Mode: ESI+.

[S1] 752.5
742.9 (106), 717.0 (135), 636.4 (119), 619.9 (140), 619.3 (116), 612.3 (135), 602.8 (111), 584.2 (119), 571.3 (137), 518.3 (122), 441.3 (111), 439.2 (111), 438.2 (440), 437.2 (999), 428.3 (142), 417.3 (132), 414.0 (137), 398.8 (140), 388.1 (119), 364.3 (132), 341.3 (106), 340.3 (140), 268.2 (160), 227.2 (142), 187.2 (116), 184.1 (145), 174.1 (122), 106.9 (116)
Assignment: Peaks explained: 571.3 C30H52O8P+, 439.2 C22H32O7P+, 417.3 C25H38O3P+. Ion formula probably C42H75NO8P+. Eluted at 5.1 min.

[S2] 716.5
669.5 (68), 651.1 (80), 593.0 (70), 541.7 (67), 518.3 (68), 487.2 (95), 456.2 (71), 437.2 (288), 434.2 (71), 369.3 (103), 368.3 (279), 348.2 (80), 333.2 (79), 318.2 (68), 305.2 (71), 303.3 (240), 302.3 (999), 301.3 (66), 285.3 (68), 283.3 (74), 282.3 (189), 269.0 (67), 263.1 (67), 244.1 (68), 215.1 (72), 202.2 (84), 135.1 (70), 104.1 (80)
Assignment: Fragments: 302.3 C18H40NO2+, 244.1 C11H18NO5+. Ion formula probably C39H75NO8P+. Eluted at 5.6 min.

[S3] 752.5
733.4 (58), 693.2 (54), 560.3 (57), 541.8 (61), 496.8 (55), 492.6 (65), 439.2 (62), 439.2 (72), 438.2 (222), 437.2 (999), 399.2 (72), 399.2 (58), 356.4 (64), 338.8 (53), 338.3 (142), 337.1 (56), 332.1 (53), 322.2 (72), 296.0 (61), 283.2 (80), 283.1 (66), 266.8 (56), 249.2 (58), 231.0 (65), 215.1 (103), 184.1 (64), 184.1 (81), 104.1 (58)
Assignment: Fragment formulas: 439.2 C23H36O6P+, 283.2 C16H27O4+. Ion formula probably C42H75NO8P+. Eluted at 5.7 min.

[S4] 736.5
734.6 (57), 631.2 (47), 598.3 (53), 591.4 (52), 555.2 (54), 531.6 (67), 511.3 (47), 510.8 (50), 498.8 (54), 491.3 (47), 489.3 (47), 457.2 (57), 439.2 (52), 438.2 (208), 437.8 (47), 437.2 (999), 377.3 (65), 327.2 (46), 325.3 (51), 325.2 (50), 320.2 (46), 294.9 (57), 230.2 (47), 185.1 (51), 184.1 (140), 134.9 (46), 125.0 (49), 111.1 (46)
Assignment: Peaks explained: 457.2 C22H34O8P+, 377.3 C23H37O4+. Ion formula probably C41H71NO8P+. Eluted at 5.7 min.

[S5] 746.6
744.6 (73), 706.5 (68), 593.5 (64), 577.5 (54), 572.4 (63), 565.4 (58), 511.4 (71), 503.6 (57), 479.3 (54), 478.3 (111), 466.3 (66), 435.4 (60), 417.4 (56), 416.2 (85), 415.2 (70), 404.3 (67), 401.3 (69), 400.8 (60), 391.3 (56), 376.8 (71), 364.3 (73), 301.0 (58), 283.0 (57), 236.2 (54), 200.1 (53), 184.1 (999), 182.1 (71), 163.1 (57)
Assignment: Ion formula probably C41H85N3O6P+. A better scan would help confirm this. Eluted at 7.6 min.

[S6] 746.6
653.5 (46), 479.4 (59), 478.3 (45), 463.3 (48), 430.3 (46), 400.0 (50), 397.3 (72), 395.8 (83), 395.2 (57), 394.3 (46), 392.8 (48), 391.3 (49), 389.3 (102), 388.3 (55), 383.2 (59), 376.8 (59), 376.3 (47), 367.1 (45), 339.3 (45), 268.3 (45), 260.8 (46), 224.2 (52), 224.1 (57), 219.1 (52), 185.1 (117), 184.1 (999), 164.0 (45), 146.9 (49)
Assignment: Fragment formulas: 479.4 C25H52O6P+, 268.3 C17H34NO+, 224.2 C15H30N+. Ion formula probably C41H85N3O6P+. Eluted at 7.8 min.

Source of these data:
Species: Homo sapiens
Mass spectrometer: maXis
Extract: ethyl acetate then methanol
Clinical group: cystic fibrosis
Material: sputum
Project: Old Sputum Longitudinal
